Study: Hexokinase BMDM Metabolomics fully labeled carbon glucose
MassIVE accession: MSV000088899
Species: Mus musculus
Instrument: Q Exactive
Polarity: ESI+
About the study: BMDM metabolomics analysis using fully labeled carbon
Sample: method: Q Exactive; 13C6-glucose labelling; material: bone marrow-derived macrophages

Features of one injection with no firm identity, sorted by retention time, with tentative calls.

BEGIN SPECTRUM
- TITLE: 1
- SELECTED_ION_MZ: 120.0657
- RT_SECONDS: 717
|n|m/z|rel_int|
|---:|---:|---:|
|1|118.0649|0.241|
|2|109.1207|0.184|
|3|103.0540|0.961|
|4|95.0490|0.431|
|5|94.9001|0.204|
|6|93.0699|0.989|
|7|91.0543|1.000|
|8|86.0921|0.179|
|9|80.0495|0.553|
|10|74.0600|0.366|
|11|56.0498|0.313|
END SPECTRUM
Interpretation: C4H10NO3+; most likely C4H9NO3 as [M+H]+. No structure assigned.

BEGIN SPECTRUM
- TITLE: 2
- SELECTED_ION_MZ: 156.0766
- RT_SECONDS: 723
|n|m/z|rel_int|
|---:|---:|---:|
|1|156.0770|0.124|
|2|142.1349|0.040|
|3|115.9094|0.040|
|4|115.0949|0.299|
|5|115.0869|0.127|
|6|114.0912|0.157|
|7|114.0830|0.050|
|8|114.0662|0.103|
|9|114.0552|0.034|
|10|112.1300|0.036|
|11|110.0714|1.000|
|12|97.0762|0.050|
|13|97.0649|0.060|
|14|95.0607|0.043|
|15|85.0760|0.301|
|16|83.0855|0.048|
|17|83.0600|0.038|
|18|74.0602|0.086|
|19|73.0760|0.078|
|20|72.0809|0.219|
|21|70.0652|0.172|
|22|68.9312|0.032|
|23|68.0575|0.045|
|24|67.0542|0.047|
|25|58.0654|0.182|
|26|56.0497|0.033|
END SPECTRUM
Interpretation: Likely histidine, NC(Cc1c[nH]cn1)C(=O)O (C6H9N3O2, [M+H]+). Likely class: Carboxylic acids and derivatives.
Structure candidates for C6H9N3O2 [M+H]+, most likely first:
- histidine, NC(Cc1c[nH]cn1)C(=O)O: 89%
- something else: 11%
Peak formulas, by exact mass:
- 58.0654 = C3H8N+ (loss of C3H2N2O2)
- 67.0542 = C5H7+ (loss of CH3N3O2)
- 70.0652 = C4H8N+ (loss of C2H2N2O2)
- 72.0809 = C4H10N+ (loss of C2N2O2)
- 73.0760 = C3H9N2+ (loss of C3HNO2)
- 74.0602 = C3H8NO+ (loss of C3H2N2O)
- 85.0760 = C4H9N2+ (loss of C2HNO2)
- 95.0607 = C5H7N2+ (loss of CH3NO2)
- 97.0762 = C5H9N2+ (loss of CHNO2)
- 110.0714 = C5H8N3+ histidine immonium
- 114.0662 = C4H8N3O+ (loss of C2H2O)
- 156.0770 = precursor

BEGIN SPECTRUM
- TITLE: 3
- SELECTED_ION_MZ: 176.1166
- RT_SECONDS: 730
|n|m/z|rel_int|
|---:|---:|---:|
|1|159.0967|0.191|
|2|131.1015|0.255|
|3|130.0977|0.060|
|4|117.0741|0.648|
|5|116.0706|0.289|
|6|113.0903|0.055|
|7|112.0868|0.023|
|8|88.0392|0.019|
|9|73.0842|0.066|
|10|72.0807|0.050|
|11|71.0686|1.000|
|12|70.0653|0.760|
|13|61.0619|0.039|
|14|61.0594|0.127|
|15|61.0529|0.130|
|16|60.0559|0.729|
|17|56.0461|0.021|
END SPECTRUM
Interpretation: Small ions: 116.0706 C5H10NO2+, 70.0653 C4H8N+. Commonly read as 70.0653 (proline immonium), though other structures fit.

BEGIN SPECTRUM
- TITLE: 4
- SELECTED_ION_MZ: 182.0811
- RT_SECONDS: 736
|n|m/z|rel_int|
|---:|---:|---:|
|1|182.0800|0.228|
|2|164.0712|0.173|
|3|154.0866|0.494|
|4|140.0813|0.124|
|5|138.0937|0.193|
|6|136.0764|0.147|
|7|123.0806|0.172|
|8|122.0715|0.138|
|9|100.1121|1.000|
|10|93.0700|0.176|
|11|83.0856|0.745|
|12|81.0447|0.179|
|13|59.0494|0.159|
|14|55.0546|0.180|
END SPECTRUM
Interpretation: Ion formula C9H12NO3+; adduct and structure open.
Structure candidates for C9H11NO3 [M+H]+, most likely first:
- Tyrosine, NC(Cc1ccc(O)cc1)C(=O)O: 15%
- CC12C(=O)N=C(O)C1C1CCC2O1: 5%
- something else: 80%
Peak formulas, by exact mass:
- 55.0546 = C4H7+
- 59.0494 = C3H7O+
- 83.0856 = C6H11+ (loss of C3HNO3)
- 93.0700 = C7H9+ (loss of C2H3NO3)
- 123.0806 = C8H11O+ (loss of CHNO2)
- 136.0764 = C8H10NO+ (loss of CH2O2)
- 154.0866 = C8H12NO2+ (loss of CO)
- 164.0712 = C9H10NO2+ (loss of H2O)
- 182.0800 = precursor

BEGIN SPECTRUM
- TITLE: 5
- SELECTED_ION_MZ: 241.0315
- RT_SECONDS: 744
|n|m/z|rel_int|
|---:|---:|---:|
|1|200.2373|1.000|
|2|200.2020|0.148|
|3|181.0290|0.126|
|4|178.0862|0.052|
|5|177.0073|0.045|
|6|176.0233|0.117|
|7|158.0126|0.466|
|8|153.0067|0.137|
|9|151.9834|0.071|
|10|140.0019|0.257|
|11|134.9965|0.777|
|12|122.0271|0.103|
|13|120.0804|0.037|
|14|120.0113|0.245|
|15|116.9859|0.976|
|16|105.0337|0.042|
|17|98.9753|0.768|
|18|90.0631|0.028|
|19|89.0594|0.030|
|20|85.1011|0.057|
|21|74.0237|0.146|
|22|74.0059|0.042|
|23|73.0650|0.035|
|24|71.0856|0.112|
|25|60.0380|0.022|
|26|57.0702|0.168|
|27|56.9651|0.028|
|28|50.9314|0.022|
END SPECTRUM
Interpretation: Ion formula C6H13N2O4S2+; adduct and structure open. Some main peaks are unassigned, so the spectrum may be mixed.

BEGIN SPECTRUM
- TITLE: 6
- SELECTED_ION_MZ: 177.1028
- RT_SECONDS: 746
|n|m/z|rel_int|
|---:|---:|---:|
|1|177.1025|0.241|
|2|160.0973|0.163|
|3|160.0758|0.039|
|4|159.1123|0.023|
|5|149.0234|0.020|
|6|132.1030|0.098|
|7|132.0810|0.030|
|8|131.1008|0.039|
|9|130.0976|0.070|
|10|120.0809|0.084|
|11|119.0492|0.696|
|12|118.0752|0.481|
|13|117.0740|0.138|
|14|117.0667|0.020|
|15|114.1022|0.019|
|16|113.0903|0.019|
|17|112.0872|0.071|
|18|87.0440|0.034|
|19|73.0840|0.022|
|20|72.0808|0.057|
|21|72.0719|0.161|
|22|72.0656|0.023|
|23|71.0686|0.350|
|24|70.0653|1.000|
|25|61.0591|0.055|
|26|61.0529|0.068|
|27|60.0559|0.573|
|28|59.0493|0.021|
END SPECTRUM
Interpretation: Tentative composition C10H13N2O+.

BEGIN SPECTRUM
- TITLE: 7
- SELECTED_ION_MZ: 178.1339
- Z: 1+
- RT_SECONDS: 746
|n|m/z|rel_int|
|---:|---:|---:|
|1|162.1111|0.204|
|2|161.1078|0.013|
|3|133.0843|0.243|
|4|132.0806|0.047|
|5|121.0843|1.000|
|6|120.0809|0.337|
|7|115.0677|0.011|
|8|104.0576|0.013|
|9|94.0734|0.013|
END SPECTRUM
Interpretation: Ion formula C10H16N3+; adduct and structure open. This scan alone may not settle the call. Some main peaks are unassigned, so the spectrum may be mixed.

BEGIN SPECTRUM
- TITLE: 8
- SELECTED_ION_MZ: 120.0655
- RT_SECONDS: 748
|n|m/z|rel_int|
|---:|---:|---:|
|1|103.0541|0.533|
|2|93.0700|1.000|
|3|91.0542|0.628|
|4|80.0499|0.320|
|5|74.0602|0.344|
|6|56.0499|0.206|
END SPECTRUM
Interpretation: C4H10NO3+; most likely C4H9NO3 as [M+H]+. No structure assigned.

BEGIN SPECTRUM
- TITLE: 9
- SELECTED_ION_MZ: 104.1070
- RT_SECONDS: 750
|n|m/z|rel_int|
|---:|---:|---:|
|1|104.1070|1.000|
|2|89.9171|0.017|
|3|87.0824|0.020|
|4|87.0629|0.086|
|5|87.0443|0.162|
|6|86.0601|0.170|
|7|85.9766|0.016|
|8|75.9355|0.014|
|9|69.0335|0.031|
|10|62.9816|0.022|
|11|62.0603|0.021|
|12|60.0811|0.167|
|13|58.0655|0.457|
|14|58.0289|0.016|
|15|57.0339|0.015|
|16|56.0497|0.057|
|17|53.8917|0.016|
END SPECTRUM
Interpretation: [M]+ of C5H14NO; best candidate, uncertain: Choline, C[N+](C)(C)CCO.
Structure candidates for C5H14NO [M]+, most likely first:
- Choline, C[N+](C)(C)CCO: 55%
- something else: 45%
Peak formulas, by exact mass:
- 56.0497 = C3H6N+ (loss of C2H8O)
- 58.0655 = C3H8N+ (loss of C2H6O)
- 60.0811 = C3H10N+ (loss of C2H4O)
- 62.0603 = C2H8NO+ (loss of C3H6)
- 104.1070 = precursor

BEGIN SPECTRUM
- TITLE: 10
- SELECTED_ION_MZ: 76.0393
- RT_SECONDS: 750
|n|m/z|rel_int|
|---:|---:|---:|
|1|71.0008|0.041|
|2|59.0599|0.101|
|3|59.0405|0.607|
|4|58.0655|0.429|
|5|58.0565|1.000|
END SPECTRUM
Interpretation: Ion formula C2H6NO2+; adduct and structure open. Some main peaks are unassigned, so the spectrum may be mixed.

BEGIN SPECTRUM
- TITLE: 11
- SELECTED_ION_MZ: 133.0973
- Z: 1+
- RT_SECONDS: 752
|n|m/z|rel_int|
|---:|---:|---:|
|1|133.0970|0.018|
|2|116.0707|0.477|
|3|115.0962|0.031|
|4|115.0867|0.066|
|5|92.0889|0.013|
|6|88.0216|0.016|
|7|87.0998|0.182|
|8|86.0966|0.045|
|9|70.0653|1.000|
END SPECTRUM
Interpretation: Likely Ornithine, NCCCC(N)C(=O)O (C5H12N2O2, [M+H]+). Likely class: Carboxylic acids and derivatives.
Structure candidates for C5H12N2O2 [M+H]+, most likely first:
- Ornithine, NCCCC(N)C(=O)O: 82%
- something else: 18%
Peak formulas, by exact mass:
- 70.0653 = C4H8N+ (loss of CH5NO2)
- 115.0867 = C5H11N2O+ (loss of H2O)
- 116.0707 = C5H10NO2+ (loss of NH3)
- 133.0970 = precursor

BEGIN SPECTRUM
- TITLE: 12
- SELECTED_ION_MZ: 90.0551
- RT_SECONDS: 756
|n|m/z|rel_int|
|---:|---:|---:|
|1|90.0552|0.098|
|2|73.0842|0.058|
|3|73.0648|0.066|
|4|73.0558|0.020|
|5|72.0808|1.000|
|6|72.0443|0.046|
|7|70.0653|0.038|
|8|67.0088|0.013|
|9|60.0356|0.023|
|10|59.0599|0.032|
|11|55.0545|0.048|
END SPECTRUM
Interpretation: Ion formula C3H8NO2+; adduct and structure open. Some main peaks are unassigned, so the spectrum may be mixed.

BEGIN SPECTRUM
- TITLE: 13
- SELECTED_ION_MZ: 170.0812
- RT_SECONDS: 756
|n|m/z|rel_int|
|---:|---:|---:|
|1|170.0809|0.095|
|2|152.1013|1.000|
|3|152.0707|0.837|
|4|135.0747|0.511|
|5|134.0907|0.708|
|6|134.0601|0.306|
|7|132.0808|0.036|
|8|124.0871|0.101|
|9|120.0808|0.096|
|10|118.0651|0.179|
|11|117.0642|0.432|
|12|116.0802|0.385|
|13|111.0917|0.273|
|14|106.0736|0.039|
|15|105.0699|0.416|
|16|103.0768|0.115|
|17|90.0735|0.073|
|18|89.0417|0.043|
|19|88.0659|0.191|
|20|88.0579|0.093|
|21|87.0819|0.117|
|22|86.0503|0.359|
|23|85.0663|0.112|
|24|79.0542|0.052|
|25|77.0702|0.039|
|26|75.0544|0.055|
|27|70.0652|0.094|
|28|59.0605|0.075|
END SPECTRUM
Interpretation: C8H12NO3+; most likely C8H11NO3 as [M+H]+. No structure assigned. Some main peaks are unassigned, so the spectrum may be mixed.

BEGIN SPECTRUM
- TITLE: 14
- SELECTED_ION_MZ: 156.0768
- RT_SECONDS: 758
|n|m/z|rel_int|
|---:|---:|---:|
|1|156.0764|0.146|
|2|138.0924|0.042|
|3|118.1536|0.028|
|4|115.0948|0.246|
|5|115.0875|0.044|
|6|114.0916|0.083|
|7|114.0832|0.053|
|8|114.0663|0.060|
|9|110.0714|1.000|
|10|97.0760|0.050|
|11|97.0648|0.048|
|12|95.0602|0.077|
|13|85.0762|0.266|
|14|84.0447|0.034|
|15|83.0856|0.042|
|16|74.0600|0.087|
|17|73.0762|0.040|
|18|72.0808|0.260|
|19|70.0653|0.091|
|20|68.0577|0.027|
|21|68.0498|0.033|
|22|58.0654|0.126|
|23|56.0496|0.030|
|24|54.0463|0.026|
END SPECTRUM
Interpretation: Likely histidine, NC(Cc1c[nH]cn1)C(=O)O (C6H9N3O2, [M+H]+).
Structure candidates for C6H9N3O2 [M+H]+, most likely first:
- histidine, NC(Cc1c[nH]cn1)C(=O)O: 89%
- something else: 11%
Peak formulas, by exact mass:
- 58.0654 = C3H8N+ (loss of C3H2N2O2)
- 70.0653 = C4H8N+ (loss of C2H2N2O2)
- 72.0808 = C4H10N+ (loss of C2N2O2)
- 74.0600 = C3H8NO+ (loss of C3H2N2O)
- 85.0762 = C4H9N2+ (loss of C2HNO2)
- 95.0602 = C5H7N2+ (loss of CH3NO2)
- 97.0760 = C5H9N2+ (loss of CHNO2)
- 110.0714 = C5H8N3+ histidine immonium
- 114.0663 = C4H8N3O+ (loss of C2H2O)
- 156.0764 = precursor

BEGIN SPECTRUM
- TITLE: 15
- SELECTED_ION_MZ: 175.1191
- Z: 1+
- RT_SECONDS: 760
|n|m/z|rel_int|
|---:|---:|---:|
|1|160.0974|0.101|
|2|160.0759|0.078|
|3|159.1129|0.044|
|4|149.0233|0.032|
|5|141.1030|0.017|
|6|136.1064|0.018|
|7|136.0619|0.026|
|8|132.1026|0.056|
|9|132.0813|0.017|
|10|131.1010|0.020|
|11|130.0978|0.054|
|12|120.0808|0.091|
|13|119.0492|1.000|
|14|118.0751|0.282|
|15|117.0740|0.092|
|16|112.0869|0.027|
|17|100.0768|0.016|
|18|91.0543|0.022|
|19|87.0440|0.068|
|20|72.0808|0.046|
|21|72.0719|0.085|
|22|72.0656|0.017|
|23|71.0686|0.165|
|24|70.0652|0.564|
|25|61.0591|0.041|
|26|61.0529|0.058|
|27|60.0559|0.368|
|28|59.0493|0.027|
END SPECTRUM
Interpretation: Ion formula C6H15N4O2+; adduct and structure open. This scan alone may not settle the call. Some main peaks are unassigned, so the spectrum may be mixed.

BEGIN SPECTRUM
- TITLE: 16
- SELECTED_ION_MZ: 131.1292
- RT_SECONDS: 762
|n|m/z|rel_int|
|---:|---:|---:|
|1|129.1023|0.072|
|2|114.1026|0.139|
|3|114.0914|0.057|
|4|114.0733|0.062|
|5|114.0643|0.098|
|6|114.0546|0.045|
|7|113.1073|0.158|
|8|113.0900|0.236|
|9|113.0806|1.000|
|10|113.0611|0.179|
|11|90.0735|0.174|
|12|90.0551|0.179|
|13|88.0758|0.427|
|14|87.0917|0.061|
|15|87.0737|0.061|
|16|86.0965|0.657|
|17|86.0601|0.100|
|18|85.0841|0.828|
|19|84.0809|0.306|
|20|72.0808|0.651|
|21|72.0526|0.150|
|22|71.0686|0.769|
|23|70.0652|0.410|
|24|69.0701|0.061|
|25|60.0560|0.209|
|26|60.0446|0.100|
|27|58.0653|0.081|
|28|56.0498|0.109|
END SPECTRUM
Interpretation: Ion formula C5H15N4+; adduct and structure open.

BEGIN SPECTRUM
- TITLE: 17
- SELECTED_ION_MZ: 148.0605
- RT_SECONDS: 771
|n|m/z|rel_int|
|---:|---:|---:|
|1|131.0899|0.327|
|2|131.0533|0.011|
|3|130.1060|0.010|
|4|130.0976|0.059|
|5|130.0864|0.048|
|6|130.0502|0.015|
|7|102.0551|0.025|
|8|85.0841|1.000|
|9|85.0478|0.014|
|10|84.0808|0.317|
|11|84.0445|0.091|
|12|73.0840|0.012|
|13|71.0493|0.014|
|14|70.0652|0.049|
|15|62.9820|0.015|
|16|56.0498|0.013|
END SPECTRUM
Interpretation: Ion formula C5H10NO4+; adduct and structure open. Some main peaks are unassigned, so the spectrum may be mixed.

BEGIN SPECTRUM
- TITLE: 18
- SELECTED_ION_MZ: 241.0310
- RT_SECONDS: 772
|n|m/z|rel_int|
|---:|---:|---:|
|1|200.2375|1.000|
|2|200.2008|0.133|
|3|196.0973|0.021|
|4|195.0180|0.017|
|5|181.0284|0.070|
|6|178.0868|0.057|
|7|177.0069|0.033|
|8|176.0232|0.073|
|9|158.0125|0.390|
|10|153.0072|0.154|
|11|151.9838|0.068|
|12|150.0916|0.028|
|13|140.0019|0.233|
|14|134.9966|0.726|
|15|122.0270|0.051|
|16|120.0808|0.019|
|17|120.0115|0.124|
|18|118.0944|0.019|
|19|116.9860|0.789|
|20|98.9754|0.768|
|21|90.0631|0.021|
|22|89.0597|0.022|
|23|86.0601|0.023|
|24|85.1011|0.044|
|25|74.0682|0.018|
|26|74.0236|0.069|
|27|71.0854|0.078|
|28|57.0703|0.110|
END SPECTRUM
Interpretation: Ion formula C6H13N2O4S2+; adduct and structure open. Some main peaks are unassigned, so the spectrum may be mixed.

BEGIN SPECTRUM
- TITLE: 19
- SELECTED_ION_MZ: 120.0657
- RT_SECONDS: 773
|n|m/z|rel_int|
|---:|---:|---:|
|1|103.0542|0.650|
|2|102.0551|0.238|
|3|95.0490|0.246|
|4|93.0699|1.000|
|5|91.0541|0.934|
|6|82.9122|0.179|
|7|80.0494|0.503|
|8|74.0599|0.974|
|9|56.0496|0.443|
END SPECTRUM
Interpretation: C4H10NO3+; most likely C4H9NO3 as [M+H]+. No structure assigned.
